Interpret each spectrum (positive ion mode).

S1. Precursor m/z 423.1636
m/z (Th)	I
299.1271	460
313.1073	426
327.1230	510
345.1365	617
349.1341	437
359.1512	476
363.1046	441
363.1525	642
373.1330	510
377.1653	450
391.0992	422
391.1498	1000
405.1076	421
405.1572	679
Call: No annotation. RT 4.6 min.

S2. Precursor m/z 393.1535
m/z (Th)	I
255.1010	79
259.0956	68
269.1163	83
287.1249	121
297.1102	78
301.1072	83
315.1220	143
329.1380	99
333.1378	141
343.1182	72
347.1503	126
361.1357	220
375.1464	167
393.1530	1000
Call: The ion is C20H25O8+. A better scan would help confirm this. RT 4.6 min.

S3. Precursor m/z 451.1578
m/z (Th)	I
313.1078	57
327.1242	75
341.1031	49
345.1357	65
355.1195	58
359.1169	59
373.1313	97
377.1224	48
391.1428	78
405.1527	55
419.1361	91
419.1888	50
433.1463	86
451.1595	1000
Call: The ion is C22H27O10+. A better scan would help confirm this. RT 4.8 min.

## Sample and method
Source given for the study: environmental samples
Instrument: Q Exactive
Sample: material: deep seawater dissolved organic matter; setting: Station M, Pacific, deep water (>500 m)
Project: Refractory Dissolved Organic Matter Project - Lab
